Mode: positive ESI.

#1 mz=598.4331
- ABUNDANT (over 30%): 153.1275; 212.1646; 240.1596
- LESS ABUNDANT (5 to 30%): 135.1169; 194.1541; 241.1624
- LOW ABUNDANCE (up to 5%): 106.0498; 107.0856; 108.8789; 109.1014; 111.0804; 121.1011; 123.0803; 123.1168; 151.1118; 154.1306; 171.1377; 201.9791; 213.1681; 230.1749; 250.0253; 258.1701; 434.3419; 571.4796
Best ion formula, uncertain: C33H60NO8+. It comes off at 8.5 min.
Peak formulas, by exact mass: m/z 106.0498 C3H8NO3+; m/z 123.0803 C8H11O+; m/z 135.1169 C10H15+; m/z 153.1275 C10H17O+; m/z 171.1377 C10H19O2+; m/z 194.1541 C12H20NO+; m/z 212.1646 C12H22NO2+; m/z 240.1596 C13H22NO3+

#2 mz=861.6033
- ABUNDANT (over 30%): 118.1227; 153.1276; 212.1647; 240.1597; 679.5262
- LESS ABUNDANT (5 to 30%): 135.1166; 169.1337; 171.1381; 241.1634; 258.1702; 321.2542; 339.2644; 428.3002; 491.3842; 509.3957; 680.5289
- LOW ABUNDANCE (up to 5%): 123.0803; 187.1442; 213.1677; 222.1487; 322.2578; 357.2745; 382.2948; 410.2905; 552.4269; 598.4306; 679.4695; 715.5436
[M+H]+ of C45H84N2O13; a weak lead is CCCCCCCC(CC(=O)NC(CO)C(=O)NC(CO)CC(C)C)OC(=O)CC(CCCCCCC)OC(=O)CC(CCCCCCC)OC1OC(C)C(O)C(O)C1O or something close to it. It comes off at 8.4 min.
Structure candidates for C45H84N2O13 [M+H]+, most likely first: CCCCCCCC(CC(=O)NC(CO)C(=O)NC(CO)CC(C)C)OC(=O)CC(CCCCCCC)OC(=O)CC(CCCCCCC)OC1OC(C)C(O)C(O)C1O (11%); other (89%)
Peak formulas, by exact mass: m/z 118.1227 C6H16NO+; m/z 135.1166 C10H15+; m/z 153.1276 C10H17O+; m/z 169.1337 C9H17N2O+; m/z 171.1381 C10H19O2+; m/z 212.1647 C12H22NO2+; m/z 222.1487 C13H20NO2+; m/z 240.1597 C13H22NO3+; m/z 258.1702 C13H24NO4+; m/z 321.2542 C19H33N2O2+; m/z 339.2644 C19H35N2O3+; m/z 428.3002 C23H42NO6+; m/z 491.3842 C29H51N2O4+; m/z 509.3957 C29H53N2O5+; m/z 552.4269 C32H58NO6+; m/z 598.4306 C33H60NO8+; m/z 679.5262 C39H71N2O7+

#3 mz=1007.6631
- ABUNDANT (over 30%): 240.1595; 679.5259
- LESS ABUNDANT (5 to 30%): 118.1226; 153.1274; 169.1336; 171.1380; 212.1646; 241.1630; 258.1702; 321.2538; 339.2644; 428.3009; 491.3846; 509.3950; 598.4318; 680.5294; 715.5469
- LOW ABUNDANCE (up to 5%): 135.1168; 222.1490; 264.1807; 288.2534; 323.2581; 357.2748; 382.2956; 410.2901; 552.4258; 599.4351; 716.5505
[M+H]+ of C51H94N2O17; a weak lead is CCCCCCCC(CC(=O)NC(CO)C(=O)NC(CO)CC(C)C)OC(=O)CC(CCCCCCC)OC(=O)CC(CCCCCCC)OC1OC(C)C(O)C(OC2OC(C)C(O)C(O)C2O)C1O or something close to it. It comes off at 8.4 min.
Structure candidates for C51H94N2O17 [M+H]+, most likely first: CCCCCCCC(CC(=O)NC(CO)C(=O)NC(CO)CC(C)C)OC(=O)CC(CCCCCCC)OC(=O)CC(CCCCCCC)OC1OC(C)C(O)C(OC2OC(C)C(O)C(O)C2O)C1O (19%); other (81%)
Peak formulas, by exact mass: m/z 118.1226 C6H16NO+; m/z 153.1274 C10H17O+; m/z 169.1336 C9H17N2O+; m/z 171.1380 C10H19O2+; m/z 212.1646 C12H22NO2+; m/z 240.1595 C13H22NO3+; m/z 258.1702 C13H24NO4+; m/z 321.2538 C19H33N2O2+; m/z 339.2644 C19H35N2O3+; m/z 428.3009 C23H42NO6+; m/z 491.3846 C29H51N2O4+; m/z 509.3950 C29H53N2O5+; m/z 598.4318 C33H60NO8+; m/z 679.5259 C39H71N2O7+; m/z 715.5469 C39H75N2O9+

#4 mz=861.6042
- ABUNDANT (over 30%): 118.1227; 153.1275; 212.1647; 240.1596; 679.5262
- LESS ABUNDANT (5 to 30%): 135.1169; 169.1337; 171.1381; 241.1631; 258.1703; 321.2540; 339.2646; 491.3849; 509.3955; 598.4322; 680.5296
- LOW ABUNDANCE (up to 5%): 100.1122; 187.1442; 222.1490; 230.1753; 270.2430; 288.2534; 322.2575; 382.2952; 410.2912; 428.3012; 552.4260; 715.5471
[M+H]+ of C45H84N2O13; a weak lead is CCCCCCCC(CC(=O)NC(CO)C(=O)NC(CO)CC(C)C)OC(=O)CC(CCCCCCC)OC(=O)CC(CCCCCCC)OC1OC(C)C(O)C(O)C1O or something close to it. It comes off at 8.6 min.
Structure candidates for C45H84N2O13 [M+H]+, most likely first: CCCCCCCC(CC(=O)NC(CO)C(=O)NC(CO)CC(C)C)OC(=O)CC(CCCCCCC)OC(=O)CC(CCCCCCC)OC1OC(C)C(O)C(O)C1O (11%); other (89%)
Peak formulas, by exact mass: m/z 118.1227 C6H16NO+; m/z 135.1169 C10H15+; m/z 153.1275 C10H17O+; m/z 169.1337 C9H17N2O+; m/z 171.1381 C10H19O2+; m/z 212.1647 C12H22NO2+; m/z 240.1596 C13H22NO3+; m/z 258.1703 C13H24NO4+; m/z 321.2540 C19H33N2O2+; m/z 339.2646 C19H35N2O3+; m/z 428.3012 C23H42NO6+; m/z 491.3849 C29H51N2O4+; m/z 509.3955 C29H53N2O5+; m/z 598.4322 C33H60NO8+; m/z 679.5262 C39H71N2O7+

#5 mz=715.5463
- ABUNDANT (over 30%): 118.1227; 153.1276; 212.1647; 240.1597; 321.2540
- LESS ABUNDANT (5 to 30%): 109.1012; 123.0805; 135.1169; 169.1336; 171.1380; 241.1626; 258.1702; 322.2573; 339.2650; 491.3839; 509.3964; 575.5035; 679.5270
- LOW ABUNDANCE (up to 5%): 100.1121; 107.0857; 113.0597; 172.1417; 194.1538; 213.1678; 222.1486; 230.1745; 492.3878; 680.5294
C39H75N2O9+; most likely C39H74N2O9 as [M+H]+. No structure assigned. It comes off at 8.6 min.
Peak formulas, by exact mass: m/z 100.1121 C6H14N+; m/z 109.1012 C8H13+; m/z 118.1227 C6H16NO+; m/z 123.0805 C8H11O+; m/z 135.1169 C10H15+; m/z 153.1276 C10H17O+; m/z 169.1336 C9H17N2O+; m/z 171.1380 C10H19O2+; m/z 212.1647 C12H22NO2+; m/z 222.1486 C13H20NO2+; m/z 230.1745 C12H24NO3+; m/z 240.1597 C13H22NO3+; m/z 258.1702 C13H24NO4+; m/z 321.2540 C19H33N2O2+; m/z 339.2650 C19H35N2O3+; m/z 509.3964 C29H53N2O5+; m/z 575.5035 C37H67O4+; m/z 679.5270 C39H71N2O7+

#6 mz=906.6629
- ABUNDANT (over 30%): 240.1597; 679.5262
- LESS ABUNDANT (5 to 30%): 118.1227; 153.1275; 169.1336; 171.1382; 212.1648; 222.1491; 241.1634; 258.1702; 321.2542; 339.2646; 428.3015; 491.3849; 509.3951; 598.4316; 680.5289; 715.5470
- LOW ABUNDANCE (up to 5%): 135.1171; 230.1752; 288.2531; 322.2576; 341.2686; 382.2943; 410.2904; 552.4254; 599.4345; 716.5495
Best ion formula, uncertain: C47H92N3O13+. This ion alone may not settle the call. It comes off at 8.6 min.
Peak formulas, by exact mass: m/z 118.1227 C6H16NO+; m/z 153.1275 C10H17O+; m/z 169.1336 C9H17N2O+; m/z 171.1382 C10H19O2+; m/z 212.1648 C12H22NO2+; m/z 222.1491 C13H20NO2+; m/z 240.1597 C13H22NO3+; m/z 258.1702 C13H24NO4+; m/z 321.2542 C19H33N2O2+; m/z 339.2646 C19H35N2O3+; m/z 428.3015 C23H42NO6+; m/z 491.3849 C29H51N2O4+; m/z 509.3951 C29H53N2O5+; m/z 598.4316 C33H60NO8+; m/z 715.5470 C39H75N2O9+

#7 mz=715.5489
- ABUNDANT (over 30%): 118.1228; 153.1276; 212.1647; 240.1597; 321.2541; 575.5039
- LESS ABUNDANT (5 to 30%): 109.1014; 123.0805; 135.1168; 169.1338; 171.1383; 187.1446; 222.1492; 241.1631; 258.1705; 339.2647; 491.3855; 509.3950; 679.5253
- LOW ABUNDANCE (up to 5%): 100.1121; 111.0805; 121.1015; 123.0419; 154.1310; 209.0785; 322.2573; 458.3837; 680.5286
C39H75N2O9+; most likely C39H74N2O9 as [M+H]+. No structure assigned. It comes off at 8.5 min.
Peak formulas, by exact mass: m/z 100.1121 C6H14N+; m/z 109.1014 C8H13+; m/z 118.1228 C6H16NO+; m/z 121.1015 C9H13+; m/z 123.0805 C8H11O+; m/z 135.1168 C10H15+; m/z 153.1276 C10H17O+; m/z 169.1338 C9H17N2O+; m/z 171.1383 C10H19O2+; m/z 187.1446 C9H19N2O2+; m/z 212.1647 C12H22NO2+; m/z 222.1492 C13H20NO2+; m/z 240.1597 C13H22NO3+; m/z 258.1705 C13H24NO4+; m/z 321.2541 C19H33N2O2+; m/z 339.2647 C19H35N2O3+; m/z 509.3950 C29H53N2O5+; m/z 575.5039 C37H67O4+; m/z 679.5253 C39H71N2O7+

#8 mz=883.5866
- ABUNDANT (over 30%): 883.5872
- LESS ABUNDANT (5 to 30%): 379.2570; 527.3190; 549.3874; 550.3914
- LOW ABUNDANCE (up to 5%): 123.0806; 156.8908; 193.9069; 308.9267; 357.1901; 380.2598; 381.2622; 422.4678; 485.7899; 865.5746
[M+Na]+ of C45H84N2O13; a weak lead is CCCCCCCC(CC(=O)NC(CO)C(=O)NC(CO)CC(C)C)OC(=O)CC(CCCCCCC)OC(=O)CC(CCCCCCC)OC1OC(C)C(O)C(O)C1O or something close to it. It comes off at 8.6 min.
Structure candidates for C45H84N2O13 [M+Na]+, most likely first: CCCCCCCC(CC(=O)NC(CO)C(=O)NC(CO)CC(C)C)OC(=O)CC(CCCCCCC)OC(=O)CC(CCCCCCC)OC1OC(C)C(O)C(O)C1O (26%); other (74%)
Peak formulas, by exact mass: m/z 379.2570 C19H36N2NaO4+; m/z 549.3874 C29H54N2NaO6+; m/z 883.5872 precursor

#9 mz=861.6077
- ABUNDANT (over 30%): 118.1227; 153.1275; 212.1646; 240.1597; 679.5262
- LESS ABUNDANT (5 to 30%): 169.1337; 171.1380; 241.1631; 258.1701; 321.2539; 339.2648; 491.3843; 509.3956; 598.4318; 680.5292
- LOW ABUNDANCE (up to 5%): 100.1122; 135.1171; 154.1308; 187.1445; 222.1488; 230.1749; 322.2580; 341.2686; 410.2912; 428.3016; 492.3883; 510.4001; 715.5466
[M+H]+ of C45H84N2O13; a weak lead is CCCCCCCC(CC(=O)NC(CO)C(=O)NC(CO)CC(C)C)OC(=O)CC(CCCCCCC)OC(=O)CC(CCCCCCC)OC1OC(C)C(O)C(O)C1O or something close to it. It comes off at 8.5 min.
Structure candidates for C45H84N2O13 [M+H]+, most likely first: CCCCCCCC(CC(=O)NC(CO)C(=O)NC(CO)CC(C)C)OC(=O)CC(CCCCCCC)OC(=O)CC(CCCCCCC)OC1OC(C)C(O)C(O)C1O (11%); other (89%)
Peak formulas, by exact mass: m/z 118.1227 C6H16NO+; m/z 153.1275 C10H17O+; m/z 169.1337 C9H17N2O+; m/z 171.1380 C10H19O2+; m/z 212.1646 C12H22NO2+; m/z 222.1488 C13H20NO2+; m/z 240.1597 C13H22NO3+; m/z 258.1701 C13H24NO4+; m/z 321.2539 C19H33N2O2+; m/z 339.2648 C19H35N2O3+; m/z 491.3843 C29H51N2O4+; m/z 509.3956 C29H53N2O5+; m/z 598.4318 C33H60NO8+; m/z 679.5262 C39H71N2O7+; m/z 715.5466 C39H75N2O9+

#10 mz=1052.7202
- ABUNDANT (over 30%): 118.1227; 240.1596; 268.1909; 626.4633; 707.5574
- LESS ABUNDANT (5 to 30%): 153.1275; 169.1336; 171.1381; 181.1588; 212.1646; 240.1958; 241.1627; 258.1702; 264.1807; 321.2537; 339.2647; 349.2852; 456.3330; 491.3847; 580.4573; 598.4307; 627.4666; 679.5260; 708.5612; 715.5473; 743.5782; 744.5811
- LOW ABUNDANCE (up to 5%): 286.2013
Best ion formula, uncertain: C53H102N3O17+. This ion alone may not settle the call. It comes off at 8.6 min.
Peak formulas, by exact mass: m/z 118.1227 C6H16NO+; m/z 153.1275 C10H17O+; m/z 169.1336 C9H17N2O+; m/z 171.1381 C10H19O2+; m/z 181.1588 C12H21O+; m/z 212.1646 C12H22NO2+; m/z 240.1596 C13H22NO3+; m/z 240.1958 C14H26NO2+; m/z 258.1702 C13H24NO4+; m/z 264.1807 C12H26NO5+; m/z 268.1909 C15H26NO3+; m/z 286.2013 C15H28NO4+; m/z 321.2537 C19H33N2O2+; m/z 339.2647 C19H35N2O3+; m/z 349.2852 C21H37N2O2+; m/z 456.3330 C25H46NO6+; m/z 491.3847 C29H51N2O4+; m/z 580.4573 C34H62NO6+; m/z 598.4307 C33H60NO8+; m/z 626.4633 C35H64NO8+; m/z 679.5260 C39H71N2O7+; m/z 707.5574 C41H75N2O7+; m/z 715.5473 C39H75N2O9+; m/z 743.5782 C41H79N2O9+

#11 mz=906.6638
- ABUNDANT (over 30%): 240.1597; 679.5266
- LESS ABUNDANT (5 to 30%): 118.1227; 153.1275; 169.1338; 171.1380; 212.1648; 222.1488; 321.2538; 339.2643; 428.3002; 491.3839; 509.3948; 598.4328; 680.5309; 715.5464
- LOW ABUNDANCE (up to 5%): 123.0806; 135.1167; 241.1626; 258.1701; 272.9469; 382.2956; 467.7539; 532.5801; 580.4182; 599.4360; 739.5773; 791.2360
Small ions: 171.1380 C10H19O2+, 169.1338 C9H17N2O+, 153.1275 C10H17O+, 118.1227 C6H16NO+. Formula: undetermined. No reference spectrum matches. It comes off at 8.7 min.

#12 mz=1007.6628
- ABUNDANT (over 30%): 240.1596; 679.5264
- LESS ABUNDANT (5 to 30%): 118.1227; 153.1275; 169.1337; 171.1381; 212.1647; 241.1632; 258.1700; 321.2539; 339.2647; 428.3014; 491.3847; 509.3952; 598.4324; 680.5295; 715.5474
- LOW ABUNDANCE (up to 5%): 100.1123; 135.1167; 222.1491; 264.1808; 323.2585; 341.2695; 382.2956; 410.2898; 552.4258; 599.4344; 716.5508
[M+H]+ of C51H94N2O17; a weak lead is CCCCCCCC(CC(=O)NC(CO)C(=O)NC(CO)CC(C)C)OC(=O)CC(CCCCCCC)OC(=O)CC(CCCCCCC)OC1OC(C)C(O)C(OC2OC(C)C(O)C(O)C2O)C1O or something close to it. It comes off at 8.5 min.
Structure candidates for C51H94N2O17 [M+H]+, most likely first: CCCCCCCC(CC(=O)NC(CO)C(=O)NC(CO)CC(C)C)OC(=O)CC(CCCCCCC)OC(=O)CC(CCCCCCC)OC1OC(C)C(O)C(OC2OC(C)C(O)C(O)C2O)C1O (19%); other (81%)
Peak formulas, by exact mass: m/z 118.1227 C6H16NO+; m/z 153.1275 C10H17O+; m/z 169.1337 C9H17N2O+; m/z 171.1381 C10H19O2+; m/z 212.1647 C12H22NO2+; m/z 240.1596 C13H22NO3+; m/z 258.1700 C13H24NO4+; m/z 321.2539 C19H33N2O2+; m/z 339.2647 C19H35N2O3+; m/z 428.3014 C23H42NO6+; m/z 491.3847 C29H51N2O4+; m/z 509.3952 C29H53N2O5+; m/z 598.4324 C33H60NO8+; m/z 679.5264 C39H71N2O7+; m/z 715.5474 C39H75N2O9+

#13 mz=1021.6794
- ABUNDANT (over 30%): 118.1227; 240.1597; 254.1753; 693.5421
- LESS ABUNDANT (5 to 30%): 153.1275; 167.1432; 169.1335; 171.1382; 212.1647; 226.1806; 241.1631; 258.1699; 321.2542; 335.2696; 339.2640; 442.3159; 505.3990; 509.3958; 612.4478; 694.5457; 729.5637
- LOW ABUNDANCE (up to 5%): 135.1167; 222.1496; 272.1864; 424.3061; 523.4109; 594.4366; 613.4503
Best ion formula, uncertain: C52H97N2O17+. It comes off at 8.5 min.
Peak formulas, by exact mass: m/z 118.1227 C6H16NO+; m/z 135.1167 C10H15+; m/z 153.1275 C10H17O+; m/z 167.1432 C11H19O+; m/z 169.1335 C9H17N2O+; m/z 171.1382 C10H19O2+; m/z 212.1647 C12H22NO2+; m/z 222.1496 C13H20NO2+; m/z 226.1806 C13H24NO2+; m/z 240.1597 C13H22NO3+; m/z 254.1753 C14H24NO3+; m/z 258.1699 C13H24NO4+; m/z 272.1864 C14H26NO4+; m/z 321.2542 C19H33N2O2+; m/z 335.2696 C20H35N2O2+; m/z 339.2640 C19H35N2O3+; m/z 424.3061 C24H42NO5+; m/z 442.3159 C24H44NO6+; m/z 505.3990 C30H53N2O4+; m/z 509.3958 C29H53N2O5+; m/z 594.4366 C34H60NO7+; m/z 612.4478 C34H62NO8+; m/z 693.5421 C40H73N2O7+; m/z 729.5637 C40H77N2O9+

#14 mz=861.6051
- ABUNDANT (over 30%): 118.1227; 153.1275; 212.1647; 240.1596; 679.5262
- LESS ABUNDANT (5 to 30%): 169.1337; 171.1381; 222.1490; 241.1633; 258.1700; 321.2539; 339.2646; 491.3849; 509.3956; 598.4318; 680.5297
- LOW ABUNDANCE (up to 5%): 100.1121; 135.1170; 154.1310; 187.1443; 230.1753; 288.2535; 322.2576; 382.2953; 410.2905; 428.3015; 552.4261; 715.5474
[M+H]+ of C45H84N2O13; a weak lead is CCCCCCCC(CC(=O)NC(CO)C(=O)NC(CO)CC(C)C)OC(=O)CC(CCCCCCC)OC(=O)CC(CCCCCCC)OC1OC(C)C(O)C(O)C1O or something close to it. It comes off at 8.7 min.
Structure candidates for C45H84N2O13 [M+H]+, most likely first: CCCCCCCC(CC(=O)NC(CO)C(=O)NC(CO)CC(C)C)OC(=O)CC(CCCCCCC)OC(=O)CC(CCCCCCC)OC1OC(C)C(O)C(O)C1O (11%); other (89%)
Peak formulas, by exact mass: m/z 118.1227 C6H16NO+; m/z 135.1170 C10H15+; m/z 153.1275 C10H17O+; m/z 169.1337 C9H17N2O+; m/z 171.1381 C10H19O2+; m/z 212.1647 C12H22NO2+; m/z 222.1490 C13H20NO2+; m/z 240.1596 C13H22NO3+; m/z 258.1700 C13H24NO4+; m/z 321.2539 C19H33N2O2+; m/z 339.2646 C19H35N2O3+; m/z 428.3015 C23H42NO6+; m/z 491.3849 C29H51N2O4+; m/z 509.3956 C29H53N2O5+; m/z 598.4318 C33H60NO8+; m/z 679.5262 C39H71N2O7+

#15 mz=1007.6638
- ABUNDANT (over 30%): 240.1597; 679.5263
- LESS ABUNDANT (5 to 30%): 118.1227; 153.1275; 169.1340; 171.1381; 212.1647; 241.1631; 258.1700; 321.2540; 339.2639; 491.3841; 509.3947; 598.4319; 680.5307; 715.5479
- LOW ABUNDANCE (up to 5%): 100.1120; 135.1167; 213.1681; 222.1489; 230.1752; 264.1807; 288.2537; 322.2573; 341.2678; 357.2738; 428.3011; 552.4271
[M+H]+ of C51H94N2O17; a weak lead is CCCCCCCC(CC(=O)NC(CO)C(=O)NC(CO)CC(C)C)OC(=O)CC(CCCCCCC)OC(=O)CC(CCCCCCC)OC1OC(C)C(O)C(OC2OC(C)C(O)C(O)C2O)C1O or something close to it. It comes off at 8.7 min.
Structure candidates for C51H94N2O17 [M+H]+, most likely first: CCCCCCCC(CC(=O)NC(CO)C(=O)NC(CO)CC(C)C)OC(=O)CC(CCCCCCC)OC(=O)CC(CCCCCCC)OC1OC(C)C(O)C(OC2OC(C)C(O)C(O)C2O)C1O (19%); other (81%)
Peak formulas, by exact mass: m/z 118.1227 C6H16NO+; m/z 153.1275 C10H17O+; m/z 169.1340 C9H17N2O+; m/z 171.1381 C10H19O2+; m/z 212.1647 C12H22NO2+; m/z 240.1597 C13H22NO3+; m/z 258.1700 C13H24NO4+; m/z 321.2540 C19H33N2O2+; m/z 339.2639 C19H35N2O3+; m/z 428.3011 C23H42NO6+; m/z 491.3841 C29H51N2O4+; m/z 509.3947 C29H53N2O5+; m/z 598.4319 C33H60NO8+; m/z 679.5263 C39H71N2O7+; m/z 715.5479 C39H75N2O9+

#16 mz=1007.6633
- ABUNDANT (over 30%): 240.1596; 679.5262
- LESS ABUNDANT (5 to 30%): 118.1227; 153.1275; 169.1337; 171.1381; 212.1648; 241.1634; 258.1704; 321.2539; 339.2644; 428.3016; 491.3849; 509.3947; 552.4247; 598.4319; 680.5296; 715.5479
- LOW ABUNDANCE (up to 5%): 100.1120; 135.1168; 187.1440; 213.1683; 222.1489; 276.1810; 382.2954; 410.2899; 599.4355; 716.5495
[M+H]+ of C51H94N2O17; a weak lead is CCCCCCCC(CC(=O)NC(CO)C(=O)NC(CO)CC(C)C)OC(=O)CC(CCCCCCC)OC(=O)CC(CCCCCCC)OC1OC(C)C(O)C(OC2OC(C)C(O)C(O)C2O)C1O or something close to it. It comes off at 8.6 min.
Structure candidates for C51H94N2O17 [M+H]+, most likely first: CCCCCCCC(CC(=O)NC(CO)C(=O)NC(CO)CC(C)C)OC(=O)CC(CCCCCCC)OC(=O)CC(CCCCCCC)OC1OC(C)C(O)C(OC2OC(C)C(O)C(O)C2O)C1O (19%); other (81%)
Peak formulas, by exact mass: m/z 118.1227 C6H16NO+; m/z 153.1275 C10H17O+; m/z 169.1337 C9H17N2O+; m/z 171.1381 C10H19O2+; m/z 212.1648 C12H22NO2+; m/z 240.1596 C13H22NO3+; m/z 258.1704 C13H24NO4+; m/z 321.2539 C19H33N2O2+; m/z 339.2644 C19H35N2O3+; m/z 428.3016 C23H42NO6+; m/z 491.3849 C29H51N2O4+; m/z 509.3947 C29H53N2O5+; m/z 598.4319 C33H60NO8+; m/z 679.5262 C39H71N2O7+; m/z 715.5479 C39H75N2O9+

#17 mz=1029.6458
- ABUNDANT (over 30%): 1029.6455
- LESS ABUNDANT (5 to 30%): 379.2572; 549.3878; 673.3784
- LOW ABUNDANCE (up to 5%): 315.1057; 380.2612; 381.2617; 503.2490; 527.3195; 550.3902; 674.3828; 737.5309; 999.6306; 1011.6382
Best ion formula, uncertain: C51H94N2NaO17+. It comes off at 8.5 min.

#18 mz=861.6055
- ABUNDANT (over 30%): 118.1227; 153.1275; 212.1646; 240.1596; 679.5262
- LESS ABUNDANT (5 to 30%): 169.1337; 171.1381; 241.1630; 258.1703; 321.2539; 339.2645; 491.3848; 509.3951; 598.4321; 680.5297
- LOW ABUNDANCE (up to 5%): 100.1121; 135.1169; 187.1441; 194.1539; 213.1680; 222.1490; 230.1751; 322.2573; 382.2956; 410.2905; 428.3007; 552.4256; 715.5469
[M+H]+ of C45H84N2O13; a weak lead is CCCCCCCC(CC(=O)NC(CO)C(=O)NC(CO)CC(C)C)OC(=O)CC(CCCCCCC)OC(=O)CC(CCCCCCC)OC1OC(C)C(O)C(O)C1O or something close to it. It comes off at 8.5 min.
Structure candidates for C45H84N2O13 [M+H]+, most likely first: CCCCCCCC(CC(=O)NC(CO)C(=O)NC(CO)CC(C)C)OC(=O)CC(CCCCCCC)OC(=O)CC(CCCCCCC)OC1OC(C)C(O)C(O)C1O (11%); other (89%)
Peak formulas, by exact mass: m/z 118.1227 C6H16NO+; m/z 135.1169 C10H15+; m/z 153.1275 C10H17O+; m/z 169.1337 C9H17N2O+; m/z 171.1381 C10H19O2+; m/z 212.1646 C12H22NO2+; m/z 222.1490 C13H20NO2+; m/z 240.1596 C13H22NO3+; m/z 258.1703 C13H24NO4+; m/z 321.2539 C19H33N2O2+; m/z 339.2645 C19H35N2O3+; m/z 491.3848 C29H51N2O4+; m/z 509.3951 C29H53N2O5+; m/z 598.4321 C33H60NO8+; m/z 679.5262 C39H71N2O7+; m/z 715.5469 C39H75N2O9+

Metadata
Species: Lysinibacillus sp. BK089
Acquired on: Q Exactive
Preparation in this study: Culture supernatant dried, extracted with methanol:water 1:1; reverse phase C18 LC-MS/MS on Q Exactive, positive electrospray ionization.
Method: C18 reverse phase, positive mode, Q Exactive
Medium: R2A
Material: culture supernatant
Strain: Lysinibacillus sp. BK089
Extract: methanol-water (1:1)
Title: Populus trees 153 microbial isolates
Keywords: Populus tree, Plant-microbiome
Repository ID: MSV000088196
